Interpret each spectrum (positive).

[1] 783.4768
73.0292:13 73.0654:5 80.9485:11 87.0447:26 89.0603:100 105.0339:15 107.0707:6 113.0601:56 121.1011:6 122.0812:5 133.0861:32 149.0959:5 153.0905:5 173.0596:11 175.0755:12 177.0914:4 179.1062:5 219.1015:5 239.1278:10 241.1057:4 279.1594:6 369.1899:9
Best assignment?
Small ions: 107.0707 C4H11O3+, 89.0603 C4H9O2+, 87.0447 C4H7O2+, 73.0292 C3H5O2+. Often a marker: 89.0603 (polyethylene glycol unit); isomers are possible. Retention time: 8.1 min.

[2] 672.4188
73.0291:8[C3H5O2+] 87.0446:14[C4H7O2+] 89.0602:83[C4H9O2+] 91.0580:10 103.0393:9[C4H7O3+] 105.0338:8[C7H5O+] 113.0600:100[C6H9O2+] 123.1169:10[C9H15+] 133.0860:33 149.0961:7[C10H13O+] 151.1116:31[C10H15O+] 167.0701:7[C9H11O3+] 169.1221:10[C10H17O2+] 177.0909:12[C11H13O2+] 179.1065:50[C11H15O2+] 195.1014:15[C11H15O3+] 197.1171:76[C11H17O3+] 198.1205:10 239.1273:55[C13H19O4+] 240.1310:10 241.1431:92[C13H21O4+] 242.1464:14
Annotation?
Ion formula probably C31H62NO14+. Confidence 0.61. Retention time: 8.2 min.

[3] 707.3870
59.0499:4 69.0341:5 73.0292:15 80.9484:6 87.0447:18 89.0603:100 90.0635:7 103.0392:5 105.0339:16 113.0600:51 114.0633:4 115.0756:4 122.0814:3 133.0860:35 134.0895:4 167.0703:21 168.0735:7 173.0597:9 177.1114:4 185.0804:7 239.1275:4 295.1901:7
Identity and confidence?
Small ions: 103.0392 C4H7O3+, 89.0603 C4H9O2+, 87.0447 C4H7O2+, 73.0292 C3H5O2+. Often a marker: 89.0603 (polyethylene glycol unit); isomers are possible. Ranked ion formulas (unconfirmed): C34H59O15+, score 0.27. Retention time: 8.1 min.

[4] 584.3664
73.0291:6[C3H5O2+] 87.0447:10[C4H7O2+] 89.0603:66[C4H9O2+] 105.0340:6[C7H5O+] 113.0600:70[C6H9O2+] 114.0633:5 121.1015:5[C9H13+] 123.1170:8[C9H15+] 133.0860:25 149.0960:9[C10H13O+] 151.1117:28[C10H15O+] 169.1224:13[C10H17O2+] 177.0910:14[C11H13O2+] 179.1067:51[C11H15O2+] 180.1099:6 195.1017:22[C11H15O3+] 197.1172:91[C11H17O3+] 198.1206:13 239.1275:54[C13H19O4+] 240.1308:10 241.1433:100[C13H21O4+] 242.1468:17
What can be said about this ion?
Ion formula probably C27H54NO12+. Confidence 0.65. Retention time: 8.1 min.

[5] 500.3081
59.0500:3 69.0342:5[C4H5O+] 73.0291:5[C3H5O2+] 87.0447:6[C4H7O2+] 89.0603:41[C4H9O2+] 105.0339:13[C7H5O+] 106.0522:4 113.0600:100[C6H9O2+] 114.0633:9 133.0860:13 173.0597:17 175.0754:15[C11H11O2+] 197.1172:4 198.1202:3 219.1013:4 241.1430:4 243.1477:3
What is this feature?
Ion formula probably C22H46NO11+. This scan alone may not settle the call. Confidence 0.72. Retention time: 8.0 min.
Ranked candidates for C22H42O11 [M+NH4]+: C=C(C)C(=O)OCCOCCOCCOCCOCCOCCOCCOCCOCCO (31%) | none of these (69%)

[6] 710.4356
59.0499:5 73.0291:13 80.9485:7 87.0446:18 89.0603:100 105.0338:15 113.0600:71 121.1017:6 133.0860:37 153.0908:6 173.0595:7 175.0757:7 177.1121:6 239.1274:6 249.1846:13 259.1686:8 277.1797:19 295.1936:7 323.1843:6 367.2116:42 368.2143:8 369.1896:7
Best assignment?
Small ions: 89.0603 C4H9O2+, 87.0446 C4H7O2+, 73.0291 C3H5O2+, 59.0499 C3H7O+. Often a marker: 89.0603 (polyethylene glycol unit); isomers are possible. Ranked ion formulas (unconfirmed): C34H64NO14+, score 0.08. Retention time: 8.2 min.

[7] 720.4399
69.0342:8[C4H5O+] 73.0291:5[C3H5O2+] 87.0447:9[C4H7O2+] 89.0603:45[C4H9O2+] 105.0338:9[C7H5O+] 113.0600:100[C6H9O2+] 114.0633:7 133.0860:15 173.0596:7 175.0755:5[C11H11O2+] 219.1017:4
Best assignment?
Tentatively C=C(C)C(=O)OCCOCCOCCOCCOCCOCCOCCOCCOCCOCCOCCOCCOCCOCCO or a related isomer (C32H62O16, [M+NH4]+). Confidence 0.51. Retention time: 8.2 min.
Ranked candidates for C32H62O16 [M+NH4]+: C=C(C)C(=O)OCCOCCOCCOCCOCCOCCOCCOCCOCCOCCOCCOCCOCCOCCO (37%) | none of these (63%)

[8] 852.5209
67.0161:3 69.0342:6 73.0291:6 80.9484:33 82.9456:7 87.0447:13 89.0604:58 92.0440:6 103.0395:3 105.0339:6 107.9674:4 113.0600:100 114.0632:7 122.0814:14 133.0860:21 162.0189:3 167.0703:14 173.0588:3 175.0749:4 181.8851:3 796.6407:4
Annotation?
Small ions: 122.0814 C4H12NO3+, 89.0604 C4H9O2+, 87.0447 C4H7O2+, 73.0291 C3H5O2+. Often a marker: 89.0604 (polyethylene glycol unit); isomers are possible. Retention time: 8.0 min.

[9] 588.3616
69.0342:5[C4H5O+] 73.0291:6[C3H5O2+] 87.0446:8[C4H7O2+] 89.0603:49[C4H9O2+] 105.0338:17[C7H5O+] 113.0600:100[C6H9O2+] 114.0633:8 121.0649:4[C8H9O+] 133.0860:18 173.0597:22 174.0631:3 175.0754:21[C11H11O2+] 217.0858:4 219.1015:8[C13H15O3+]
Which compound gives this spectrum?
Tentatively C=C(C)C(=O)OCCOCCOCCOCCOCCOCCOCCOCCOCCOCCOCCO or a related isomer (C26H50O13, [M+NH4]+). Confidence 0.51. Retention time: 8.1 min.
Ranked candidates for C26H50O13 [M+NH4]+: C=C(C)C(=O)OCCOCCOCCOCCOCCOCCOCCOCCOCCOCCOCCO (39%) | none of these (61%)

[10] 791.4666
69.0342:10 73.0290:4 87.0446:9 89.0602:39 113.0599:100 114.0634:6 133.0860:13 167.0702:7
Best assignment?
Small ions: 89.0602 C4H9O2+, 87.0446 C4H7O2+. Often a marker: 89.0602 (polyethylene glycol unit); isomers are possible. Retention time: 8.1 min.

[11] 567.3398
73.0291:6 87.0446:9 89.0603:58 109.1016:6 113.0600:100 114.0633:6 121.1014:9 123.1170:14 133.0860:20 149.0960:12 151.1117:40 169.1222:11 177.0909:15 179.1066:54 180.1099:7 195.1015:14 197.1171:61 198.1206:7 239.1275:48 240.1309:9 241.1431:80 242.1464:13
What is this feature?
Small ions: 89.0603 C4H9O2+, 87.0446 C4H7O2+, 73.0291 C3H5O2+. Often a marker: 89.0603 (polyethylene glycol unit); isomers are possible. Retention time: 8.1 min.

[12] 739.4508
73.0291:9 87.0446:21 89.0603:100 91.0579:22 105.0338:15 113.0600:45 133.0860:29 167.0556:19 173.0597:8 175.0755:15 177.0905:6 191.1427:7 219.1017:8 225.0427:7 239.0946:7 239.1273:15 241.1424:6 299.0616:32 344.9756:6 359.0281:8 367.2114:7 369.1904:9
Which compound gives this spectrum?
Small ions: 89.0603 C4H9O2+, 87.0446 C4H7O2+, 73.0291 C3H5O2+. Often a marker: 89.0603 (polyethylene glycol unit); isomers are possible. Retention time: 8.1 min.

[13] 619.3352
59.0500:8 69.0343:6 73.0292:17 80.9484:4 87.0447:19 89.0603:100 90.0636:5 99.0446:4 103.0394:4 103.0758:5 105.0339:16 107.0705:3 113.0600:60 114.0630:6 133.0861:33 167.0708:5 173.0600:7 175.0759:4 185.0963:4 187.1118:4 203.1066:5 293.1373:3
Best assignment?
Small ions: 89.0603 C4H9O2+, 87.0447 C4H7O2+, 73.0292 C3H5O2+, 59.0500 C3H7O+. Often a marker: 89.0603 (polyethylene glycol unit); isomers are possible. Ranked ion formulas (unconfirmed): C30H51O13+, score 0.09. Retention time: 8.1 min.

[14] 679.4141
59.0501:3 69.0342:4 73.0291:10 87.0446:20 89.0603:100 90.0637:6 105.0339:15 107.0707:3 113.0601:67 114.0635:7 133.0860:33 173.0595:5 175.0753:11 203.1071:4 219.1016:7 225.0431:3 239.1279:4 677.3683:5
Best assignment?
Small ions: 89.0603 C4H9O2+, 87.0446 C4H7O2+, 73.0291 C3H5O2+. Often a marker: 89.0603 (polyethylene glycol unit); isomers are possible. Retention time: 8.1 min.

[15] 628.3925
73.0291:6[C3H5O2+] 87.0446:10[C4H7O2+] 89.0602:75[C4H9O2+] 105.0339:6[C7H5O+] 113.0600:83[C6H9O2+] 114.0634:5 121.1012:6[C9H13+] 123.1169:9[C9H15+] 133.0860:30 149.0960:10[C10H13O+] 151.1116:30[C10H15O+] 169.1222:13[C10H17O2+] 177.0909:12[C11H13O2+] 179.1065:52[C11H15O2+] 180.1098:6 195.1015:20[C11H15O3+] 197.1171:83[C11H17O3+] 198.1205:11 239.1275:60[C13H19O4+] 240.1310:11 241.1432:100[C13H21O4+] 242.1465:16
Which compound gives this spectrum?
Ion formula probably C29H58NO13+. Confidence 0.59. Retention time: 8.0 min.

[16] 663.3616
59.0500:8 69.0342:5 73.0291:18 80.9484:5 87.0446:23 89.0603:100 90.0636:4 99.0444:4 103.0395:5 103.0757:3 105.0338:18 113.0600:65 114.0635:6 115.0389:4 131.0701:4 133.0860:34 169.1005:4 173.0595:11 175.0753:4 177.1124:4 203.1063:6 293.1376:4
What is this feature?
Small ions: 89.0603 C4H9O2+, 87.0446 C4H7O2+, 73.0291 C3H5O2+, 59.0500 C3H7O+. Often a marker: 89.0603 (polyethylene glycol unit); isomers are possible. Ranked ion formulas (unconfirmed): C32H55O14+, score 0.10. Retention time: 8.2 min.

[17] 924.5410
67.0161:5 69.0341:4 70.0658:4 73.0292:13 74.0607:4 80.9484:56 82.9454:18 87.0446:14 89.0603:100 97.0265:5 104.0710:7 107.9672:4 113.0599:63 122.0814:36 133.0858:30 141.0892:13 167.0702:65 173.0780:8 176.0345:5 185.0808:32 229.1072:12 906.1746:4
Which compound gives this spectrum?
Small ions: 122.0814 C4H12NO3+, 104.0710 C4H10NO2+, 89.0603 C4H9O2+, 87.0446 C4H7O2+, 73.0292 C3H5O2+. Often a marker: 89.0603 (polyethylene glycol unit); isomers are possible. Retention time: 8.1 min.

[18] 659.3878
59.0500:4 69.0342:7[C4H5O+] 73.0292:10[C3H5O2+] 87.0447:15[C4H7O2+] 89.0603:64[C4H9O2+] 103.0394:7[C4H7O3+] 105.0340:8[C7H5O+] 113.0600:100[C6H9O2+] 114.0634:8 133.0861:22 167.0701:7[C9H11O3+] 173.0594:3 241.1430:5[C13H21O4+]
What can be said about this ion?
Ion formula probably C30H59O15+. Another ion of the same compound would help confirm this. Confidence 0.60. Retention time: 8.2 min.

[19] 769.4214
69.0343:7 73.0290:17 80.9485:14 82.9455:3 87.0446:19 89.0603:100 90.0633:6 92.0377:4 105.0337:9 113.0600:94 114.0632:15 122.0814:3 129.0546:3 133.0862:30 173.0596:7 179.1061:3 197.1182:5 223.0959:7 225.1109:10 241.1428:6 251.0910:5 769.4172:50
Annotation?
Small ions: 89.0603 C4H9O2+, 87.0446 C4H7O2+, 73.0290 C3H5O2+. Often a marker: 89.0603 (polyethylene glycol unit); isomers are possible. Retention time: 8.0 min.

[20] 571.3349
69.0342:7[C4H5O+] 73.0291:9[C3H5O2+] 87.0446:10[C4H7O2+] 89.0603:48[C4H9O2+] 105.0340:4 106.0522:3 113.0600:100[C6H9O2+] 114.0633:8 133.0860:16 167.0702:3
Best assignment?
Ion formula probably C26H51O13+. Confidence 0.61. Retention time: 8.1 min.
Ranked candidates for C26H50O13 [M+H]+: C=C(C)C(=O)OCCOCCOCCOCCOCCOCCOCCOCCOCCOCCOCCO (32%) | none of these (68%)

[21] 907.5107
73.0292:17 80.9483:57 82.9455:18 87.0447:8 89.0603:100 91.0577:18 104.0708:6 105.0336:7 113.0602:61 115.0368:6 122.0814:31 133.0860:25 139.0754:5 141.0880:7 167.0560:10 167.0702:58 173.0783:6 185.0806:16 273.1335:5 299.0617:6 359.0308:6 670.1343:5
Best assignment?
Small ions: 122.0814 C4H12NO3+, 104.0708 C4H10NO2+, 89.0603 C4H9O2+, 87.0447 C4H7O2+, 73.0292 C3H5O2+. Often a marker: 89.0603 (polyethylene glycol unit); isomers are possible. Retention time: 8.1 min.

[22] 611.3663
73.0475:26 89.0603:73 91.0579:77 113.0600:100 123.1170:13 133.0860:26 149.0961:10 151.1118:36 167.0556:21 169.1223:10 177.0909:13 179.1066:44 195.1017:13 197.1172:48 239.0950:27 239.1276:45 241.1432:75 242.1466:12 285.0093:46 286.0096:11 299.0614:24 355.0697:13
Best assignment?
Small ions: 89.0603 C4H9O2+. Often a marker: 89.0603 (polyethylene glycol unit); isomers are possible. Retention time: 8.0 min.

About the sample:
Sample origin: Theonella swinhoei
Instrument: Q Exactive
Study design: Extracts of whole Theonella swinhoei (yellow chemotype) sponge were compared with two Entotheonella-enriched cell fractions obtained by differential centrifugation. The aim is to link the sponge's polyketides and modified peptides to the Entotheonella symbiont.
Strain: yellow chemotype
Dataset: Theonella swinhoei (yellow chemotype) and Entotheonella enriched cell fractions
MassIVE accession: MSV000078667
